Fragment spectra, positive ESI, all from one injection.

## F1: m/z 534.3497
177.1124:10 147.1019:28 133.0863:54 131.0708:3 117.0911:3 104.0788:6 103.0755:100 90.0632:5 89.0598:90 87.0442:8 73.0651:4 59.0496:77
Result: Likely COCCOCCOCCOCCOCCOCCOCCOCCOCCOCCOCCO (C23H48O12, [M+NH4]+). Class: Organooxygen compounds. (p = 0.72). Retention time: 2.9 min.
Chance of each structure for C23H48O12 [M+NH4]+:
- COCCOCCOCCOCCOCCOCCOCCOCCOCCOCCOCCO: 0.72
- not listed: 0.28
Peak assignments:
- 59.0496 C3H7O+
- 87.0442 C4H7O2+
- 89.0598 C4H9O2+
- 103.0755 C5H11O2+
- 133.0863 C6H13O3+
- 147.1019 C7H15O3+
- 177.1124 C8H17O4+

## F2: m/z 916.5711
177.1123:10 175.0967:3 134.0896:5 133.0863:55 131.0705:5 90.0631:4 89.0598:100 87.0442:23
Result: Likely OCCOCCOCCOCCOCCOCCOCCOCCOCCOCCOCCOCCOCCOCCOCCOCCOCCOCCOCCOCCO (C40H82O21, [M+NH4]+). Class: Organooxygen compounds. (p = 0.77). Retention time: 3.1 min.
Chance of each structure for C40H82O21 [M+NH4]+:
- OCCOCCOCCOCCOCCOCCOCCOCCOCCOCCOCCOCCOCCOCCOCCOCCOCCOCCOCCOCCO: 0.77
- not listed: 0.23
Peak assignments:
- 87.0442 C4H7O2+
- 89.0598 C4H9O2+
- 131.0705 C6H11O3+
- 133.0863 C6H13O3+
- 177.1123 C8H17O4+

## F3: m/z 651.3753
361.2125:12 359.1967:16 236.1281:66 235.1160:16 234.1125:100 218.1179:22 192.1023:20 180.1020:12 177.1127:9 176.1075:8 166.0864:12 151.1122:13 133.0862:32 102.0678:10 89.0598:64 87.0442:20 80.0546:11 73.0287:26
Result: Fragments with one fitting formula: 151.1122 C10H15O+, 133.0862 C6H13O3+, 89.0598 C4H9O2+, 87.0442 C4H7O2+, 73.0287 C3H5O2+. Commonly read as 133.0862 (polyethylene glycol unit), 89.0598 (polyethylene glycol unit), though other structures fit. Retention time: 4.0 min.

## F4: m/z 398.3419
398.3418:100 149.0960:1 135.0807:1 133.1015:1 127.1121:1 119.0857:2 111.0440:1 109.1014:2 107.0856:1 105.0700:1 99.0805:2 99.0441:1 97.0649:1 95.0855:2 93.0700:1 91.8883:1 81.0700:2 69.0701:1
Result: Best ion formula, uncertain: C27H44NO+. (p = 0.68). Retention time: 4.1 min.
Chance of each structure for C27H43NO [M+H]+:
- Solanidine, CC1CCC2C(C)C3C(CC4C5CC=C6CC(O)CCC6(C)C5CCC43C)N2C1: 0.26
- CC1=C2CC3C(CC=C4CC(O)CCC43C)C2CCC1C(C)C1CCC(C)CN1: 0.04
- not listed: 0.70
Peak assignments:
- 69.0701 C5H9+
- 81.0700 C6H9+
- 93.0700 C7H9+
- 95.0855 C7H11+
- 97.0649 C6H9O+
- 99.0805 C6H11O+
- 105.0700 C8H9+
- 107.0856 C8H11+
- 109.1014 C8H13+
- 119.0857 C9H11+
- 127.1121 C8H15O+
- 133.1015 C10H13+
- 135.0807 C9H11O+
- 149.0960 C10H13O+
- 398.3418 C27H44NO+ (precursor)

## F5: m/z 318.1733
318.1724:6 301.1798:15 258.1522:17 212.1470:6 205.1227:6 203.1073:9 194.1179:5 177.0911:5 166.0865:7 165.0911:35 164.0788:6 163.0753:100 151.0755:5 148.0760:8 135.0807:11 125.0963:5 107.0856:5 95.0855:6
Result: Best ion formula, uncertain: C15H28NO4S+. (p = 0.66). Retention time: 4.0 min.
Peak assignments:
- 95.0855 C7H11+
- 107.0856 C8H11+
- 125.0963 C8H13O+
- 135.0807 C9H11O+
- 148.0760 C9H10NO+
- 151.0755 C9H11O2+
- 163.0753 C10H11O2+
- 165.0911 C10H13O2+
- 166.0865 C9H12NO2+
- 194.1179 C11H16NO2+
- 203.1073 C13H15O2+
- 205.1227 C13H17O2+
- 212.1470 C12H22NS+
- 258.1522 C13H24NO2S+
- 318.1724 C15H28NO4S+ (precursor)

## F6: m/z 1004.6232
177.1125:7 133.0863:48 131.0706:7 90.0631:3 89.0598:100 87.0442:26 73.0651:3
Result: Likely OCCOCCOCCOCCOCCOCCOCCOCCOCCOCCOCCOCCOCCOCCOCCOCCOCCOCCOCCOCCOCCOCCO (C44H90O23, [M+NH4]+). Class: Organooxygen compounds. (p = 0.75). Retention time: 3.1 min.
Chance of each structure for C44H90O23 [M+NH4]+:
- OCCOCCOCCOCCOCCOCCOCCOCCOCCOCCOCCOCCOCCOCCOCCOCCOCCOCCOCCOCCOCCOCCO: 0.75
- not listed: 0.25
Peak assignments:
- 87.0442 C4H7O2+
- 89.0598 C4H9O2+
- 131.0706 C6H11O3+
- 133.0863 C6H13O3+
- 177.1125 C8H17O4+

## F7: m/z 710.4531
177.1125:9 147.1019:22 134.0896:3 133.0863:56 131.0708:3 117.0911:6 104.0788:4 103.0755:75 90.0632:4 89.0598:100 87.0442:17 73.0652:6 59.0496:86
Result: [M+NH4]+ of C31H64O16; best candidate, uncertain: COCCOCCOCCOCCOCCOCCOCCOCCOCCOCCOCCOCCOCCOCCOCCO. (p = 0.53). Retention time: 3.1 min.
Chance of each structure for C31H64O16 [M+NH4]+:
- COCCOCCOCCOCCOCCOCCOCCOCCOCCOCCOCCOCCOCCOCCOCCO: 0.53
- not listed: 0.47
Peak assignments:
- 59.0496 C3H7O+
- 73.0652 C4H9O+
- 87.0442 C4H7O2+
- 89.0598 C4H9O2+
- 103.0755 C5H11O2+
- 117.0911 C6H13O2+
- 133.0863 C6H13O3+
- 147.1019 C7H15O3+
- 177.1125 C8H17O4+

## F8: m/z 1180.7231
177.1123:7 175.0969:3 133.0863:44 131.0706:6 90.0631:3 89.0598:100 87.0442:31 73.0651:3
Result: [M+NH4]+ of C52H106O27; best candidate, uncertain: OCCOCCOCCOCCOCCOCCOCCOCCOCCOCCOCCOCCOCCOCCOCCOCCOCCOCCOCCOCCOCCOCCOCCOCCOCCOCCO. (p = 0.56). Retention time: 3.3 min.
Chance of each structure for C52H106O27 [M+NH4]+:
- OCCOCCOCCOCCOCCOCCOCCOCCOCCOCCOCCOCCOCCOCCOCCOCCOCCOCCOCCOCCOCCOCCOCCOCCOCCOCCO: 0.56
- not listed: 0.44
Peak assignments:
- 87.0442 C4H7O2+
- 89.0598 C4H9O2+
- 131.0706 C6H11O3+
- 133.0863 C6H13O3+
- 177.1123 C8H17O4+

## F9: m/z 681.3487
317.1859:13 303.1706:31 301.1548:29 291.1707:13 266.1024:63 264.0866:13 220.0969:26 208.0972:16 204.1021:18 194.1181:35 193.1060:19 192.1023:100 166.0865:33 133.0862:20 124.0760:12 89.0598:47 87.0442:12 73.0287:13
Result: Fragments with one fitting formula: 133.0862 C6H13O3+, 124.0760 C7H10NO+, 89.0598 C4H9O2+, 87.0442 C4H7O2+, 73.0287 C3H5O2+. Commonly read as 133.0862 (polyethylene glycol unit), 89.0598 (polyethylene glycol unit), though other structures fit. Retention time: 3.7 min.

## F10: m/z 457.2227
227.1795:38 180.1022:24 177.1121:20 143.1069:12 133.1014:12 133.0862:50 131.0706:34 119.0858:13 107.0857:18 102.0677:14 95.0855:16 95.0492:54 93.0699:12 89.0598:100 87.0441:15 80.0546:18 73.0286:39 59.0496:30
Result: The ion is C26H33O7+. A better scan would help confirm this. (p = 0.96). Retention time: 3.7 min.
Peak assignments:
- 59.0496 C3H7O+
- 73.0286 C3H5O2+
- 87.0441 C4H7O2+
- 93.0699 C7H9+
- 95.0492 C6H7O+
- 95.0855 C7H11+
- 107.0857 C8H11+
- 119.0858 C9H11+
- 131.0706 C6H11O3+
- 133.1014 C10H13+
- 143.1069 C8H15O2+
- 227.1795 C17H23+

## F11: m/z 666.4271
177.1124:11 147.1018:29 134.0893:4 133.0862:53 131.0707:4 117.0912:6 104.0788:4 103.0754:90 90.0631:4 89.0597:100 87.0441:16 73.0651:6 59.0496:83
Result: [M+NH4]+ of C29H60O15; best candidate, uncertain: COCCOCCOCCOCCOCCOCCOCCOCCOCCOCCOCCOCCOCCOCCO. Class: Organooxygen compounds. (p = 0.70). Retention time: 3.0 min.
Chance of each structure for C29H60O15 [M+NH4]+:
- COCCOCCOCCOCCOCCOCCOCCOCCOCCOCCOCCOCCOCCOCCO: 0.70
- not listed: 0.30
Peak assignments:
- 59.0496 C3H7O+
- 73.0651 C4H9O+
- 87.0441 C4H7O2+
- 89.0597 C4H9O2+
- 103.0754 C5H11O2+
- 117.0912 C6H13O2+
- 131.0707 C6H11O3+
- 133.0862 C6H13O3+
- 147.1018 C7H15O3+
- 177.1124 C8H17O4+

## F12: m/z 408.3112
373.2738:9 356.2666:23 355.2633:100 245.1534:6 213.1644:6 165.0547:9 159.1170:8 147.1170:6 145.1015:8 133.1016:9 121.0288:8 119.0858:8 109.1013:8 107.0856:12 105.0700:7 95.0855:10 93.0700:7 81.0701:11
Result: Tentatively 7alpha-hydroxy-3-oxo-5beta-cholan-24-oate, CC(CCC(=O)O)C1CCC2C3C(O)CC4CC(=O)CCC4(C)C3CCC12C or a related isomer (C24H38O4, [M+NH4]+). Class: Steroids and steroid derivatives. (p = 0.65). Retention time: 3.9 min.
Chance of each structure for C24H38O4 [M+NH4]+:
- Apocholic acid, CC(CCC(=O)O)C1CCC2=C3CCC4CC(O)CCC4(C)C3CC(O)C21C: 0.30
- 7alpha-hydroxy-3-oxo-5beta-cholan-24-oate, CC(CCC(=O)O)C1CCC2C3C(O)CC4CC(=O)CCC4(C)C3CCC12C: 0.12
- not listed: 0.58
Peak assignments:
- 81.0701 C6H9+
- 93.0700 C7H9+
- 95.0855 C7H11+
- 105.0700 C8H9+
- 107.0856 C8H11+
- 109.1013 C8H13+
- 119.0858 C9H11+
- 121.0288 C7H5O2+
- 133.1016 C10H13+
- 145.1015 C11H13+
- 147.1170 C11H15+
- 159.1170 C12H15+
- 165.0547 C9H9O3+
- 213.1644 C16H21+
- 355.2633 C24H35O2+
- 373.2738 C24H37O3+

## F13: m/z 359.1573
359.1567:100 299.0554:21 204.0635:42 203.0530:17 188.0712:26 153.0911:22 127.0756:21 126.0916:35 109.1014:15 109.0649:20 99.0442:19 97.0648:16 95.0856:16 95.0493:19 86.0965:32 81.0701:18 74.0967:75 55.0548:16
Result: Best ion formula, uncertain: C17H24N2NaO5+. This ion alone may not settle the call. (p = 0.76). Retention time: 3.0 min.
Peak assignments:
- 55.0548 C4H7+
- 74.0967 C4H12N+
- 81.0701 C6H9+
- 86.0965 C5H12N+
- 95.0493 C6H7O+
- 95.0856 C7H11+
- 97.0648 C6H9O+
- 99.0442 C5H7O2+
- 109.0649 C7H9O+
- 109.1014 C8H13+
- 126.0916 C7H12NO+
- 127.0756 C7H11O2+
- 153.0911 C9H13O2+
- 188.0712 C11H10NO2+
- 204.0635 C9H11NNaO3+
- 359.1567 C17H24N2NaO5+ (precursor)

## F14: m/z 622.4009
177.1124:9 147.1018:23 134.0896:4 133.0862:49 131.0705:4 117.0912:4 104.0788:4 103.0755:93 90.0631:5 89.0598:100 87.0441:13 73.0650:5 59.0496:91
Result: [M+NH4]+ of C27H56O14; best candidate, uncertain: COCCOCCOCCOCCOCCOCCOCCOCCOCCOCCOCCOCCOCCO. Class: Organooxygen compounds. (p = 0.65). Retention time: 3.0 min.
Chance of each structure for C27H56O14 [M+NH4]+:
- COCCOCCOCCOCCOCCOCCOCCOCCOCCOCCOCCOCCOCCO: 0.65
- not listed: 0.35
Peak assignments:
- 59.0496 C3H7O+
- 73.0650 C4H9O+
- 87.0441 C4H7O2+
- 89.0598 C4H9O2+
- 103.0755 C5H11O2+
- 117.0912 C6H13O2+
- 133.0862 C6H13O3+
- 147.1018 C7H15O3+
- 177.1124 C8H17O4+

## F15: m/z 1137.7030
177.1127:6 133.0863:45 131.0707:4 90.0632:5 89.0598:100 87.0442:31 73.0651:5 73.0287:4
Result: [M+NH4]+ of C50H102O26; best candidate, uncertain: OCCOCCOCCOCCOCCOCCOCCOCCOCCOCCOCCOCCOCCOCCOCCOCCOCCOCCOCCOCCOCCOCCOCCOCCOCCO. What was isolated is the M+1 isotope of that ion. (p = 0.61). Retention time: 3.2 min.

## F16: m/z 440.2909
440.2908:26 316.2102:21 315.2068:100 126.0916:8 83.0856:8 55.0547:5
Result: Formula candidates: C26H38N3O3+, score 0.44. Fragments with one fitting formula: 126.0916 C7H12NO+, 83.0856 C6H11+. Retention time: 3.9 min.

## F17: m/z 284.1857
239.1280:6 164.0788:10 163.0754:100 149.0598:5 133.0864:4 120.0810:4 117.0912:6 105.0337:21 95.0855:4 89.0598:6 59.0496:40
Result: Best ion formula, uncertain: C15H26NO4+. Much of the strong signal is not assigned to this ion. Retention time: 3.9 min.

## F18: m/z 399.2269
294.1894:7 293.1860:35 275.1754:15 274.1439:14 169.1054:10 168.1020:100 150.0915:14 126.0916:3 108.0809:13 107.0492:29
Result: Ion C23H31N2O4+, likely [M+H]+ of C23H30N2O4; structure open. (p = 0.85). Retention time: 3.8 min.
Peak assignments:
- 107.0492 C7H7O+
- 108.0809 C7H10N+
- 150.0915 C9H12NO+
- 168.1020 C9H14NO2+
- 274.1439 C16H20NO3+
- 275.1754 C16H23N2O2+
- 293.1860 C16H25N2O3+

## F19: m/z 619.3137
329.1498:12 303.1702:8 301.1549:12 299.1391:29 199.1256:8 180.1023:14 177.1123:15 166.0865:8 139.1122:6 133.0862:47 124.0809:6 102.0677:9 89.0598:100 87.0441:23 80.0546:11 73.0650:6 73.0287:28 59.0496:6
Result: Fragments with one fitting formula: 139.1122 C9H15O+, 133.0862 C6H13O3+, 89.0598 C4H9O2+, 87.0441 C4H7O2+, 73.0650 C4H9O+, 73.0287 C3H5O2+, 59.0496 C3H7O+. Commonly read as 133.0862 (polyethylene glycol unit), 89.0598 (polyethylene glycol unit), though other structures fit. Retention time: 4.0 min.

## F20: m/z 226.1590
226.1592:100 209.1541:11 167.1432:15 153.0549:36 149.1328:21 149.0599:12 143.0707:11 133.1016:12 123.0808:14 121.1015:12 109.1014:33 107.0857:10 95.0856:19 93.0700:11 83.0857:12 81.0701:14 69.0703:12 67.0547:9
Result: Best ion formula, uncertain: C16H20N+. (p = 0.81). Retention time: 3.9 min.
Peak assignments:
- 67.0547 C5H7+
- 69.0703 C5H9+
- 81.0701 C6H9+
- 83.0857 C6H11+
- 93.0700 C7H9+
- 95.0856 C7H11+
- 107.0857 C8H11+
- 109.1014 C8H13+
- 121.1015 C9H13+
- 133.1016 C10H13+
- 149.1328 C11H17+
- 226.1592 C16H20N+ (precursor)

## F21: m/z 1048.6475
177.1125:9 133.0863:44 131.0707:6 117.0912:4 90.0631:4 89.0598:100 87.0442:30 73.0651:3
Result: [M+NH4]+ of C46H94O24; best candidate, uncertain: OCCOCCOCCOCCOCCOCCOCCOCCOCCOCCOCCOCCOCCOCCOCCOCCOCCOCCOCCOCCOCCOCCOCCO. (p = 0.67). Retention time: 3.2 min.
Chance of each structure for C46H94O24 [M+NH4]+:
- OCCOCCOCCOCCOCCOCCOCCOCCOCCOCCOCCOCCOCCOCCOCCOCCOCCOCCOCCOCCOCCOCCOCCO: 0.67
- not listed: 0.33
Peak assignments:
- 87.0442 C4H7O2+
- 89.0598 C4H9O2+
- 131.0707 C6H11O3+
- 133.0863 C6H13O3+
- 177.1125 C8H17O4+

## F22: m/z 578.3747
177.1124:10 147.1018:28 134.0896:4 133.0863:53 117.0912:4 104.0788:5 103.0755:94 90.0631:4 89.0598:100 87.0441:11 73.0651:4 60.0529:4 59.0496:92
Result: Likely COCCOCCOCCOCCOCCOCCOCCOCCOCCOCCOCCOCCO (C25H52O13, [M+NH4]+). (p = 0.73). Retention time: 2.9 min.
Chance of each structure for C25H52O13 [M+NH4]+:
- COCCOCCOCCOCCOCCOCCOCCOCCOCCOCCOCCOCCO: 0.73
- not listed: 0.27
Peak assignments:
- 59.0496 C3H7O+
- 87.0441 C4H7O2+
- 89.0598 C4H9O2+
- 103.0755 C5H11O2+
- 133.0863 C6H13O3+
- 147.1018 C7H15O3+
- 177.1124 C8H17O4+

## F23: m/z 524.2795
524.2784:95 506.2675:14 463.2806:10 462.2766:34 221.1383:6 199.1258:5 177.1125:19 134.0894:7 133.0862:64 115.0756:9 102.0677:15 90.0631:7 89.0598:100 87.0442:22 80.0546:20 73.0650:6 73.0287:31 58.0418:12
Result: Formula candidates: C26H42N3O6S+, score 0.10. Fragments with one fitting formula: 133.0862 C6H13O3+, 115.0756 C6H11O2+, 89.0598 C4H9O2+, 87.0442 C4H7O2+, 73.0650 C4H9O+, 73.0287 C3H5O2+. Commonly read as 133.0862 (polyethylene glycol unit), 89.0598 (polyethylene glycol unit), though other structures fit. Retention time: 3.8 min.

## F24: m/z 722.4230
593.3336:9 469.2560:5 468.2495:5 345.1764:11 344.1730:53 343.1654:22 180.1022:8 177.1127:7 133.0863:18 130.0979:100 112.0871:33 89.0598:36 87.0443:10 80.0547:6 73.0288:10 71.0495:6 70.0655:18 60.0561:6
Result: Fragments with one fitting formula: 133.0863 C6H13O3+, 130.0979 C5H12N3O+, 112.0871 C5H10N3+, 89.0598 C4H9O2+, 87.0443 C4H7O2+, 73.0288 C3H5O2+, 71.0495 C4H7O+, 70.0655 C4H8N+. Commonly read as 133.0863 (polyethylene glycol unit), 89.0598 (polyethylene glycol unit), 70.0655 (proline immonium), though other structures fit. Retention time: 3.7 min.

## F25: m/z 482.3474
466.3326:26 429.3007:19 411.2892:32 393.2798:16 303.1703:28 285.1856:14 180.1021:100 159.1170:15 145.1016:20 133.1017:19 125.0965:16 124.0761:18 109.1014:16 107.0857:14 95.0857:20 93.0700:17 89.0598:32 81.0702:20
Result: Best ion formula, uncertain: C27H48NO6+. Class: Steroids and steroid derivatives. A better scan would help confirm this. (p = 0.87). Retention time: 4.1 min.
Peak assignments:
- 81.0702 C6H9+
- 93.0700 C7H9+
- 95.0857 C7H11+
- 107.0857 C8H11+
- 109.1014 C8H13+
- 125.0965 C8H13O+
- 133.1017 C10H13+
- 145.1016 C11H13+
- 159.1170 C12H15+
- 180.1021 C10H14NO2+
- 393.2798 C27H37O2+
- 411.2892 C27H39O3+
- 429.3007 C27H41O4+

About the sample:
Source: Homo sapiens
MS platform: Q Exactive
Study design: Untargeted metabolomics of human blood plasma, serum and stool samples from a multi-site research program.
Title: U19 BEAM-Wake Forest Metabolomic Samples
Keywords: Serum, Plasma, Fecal
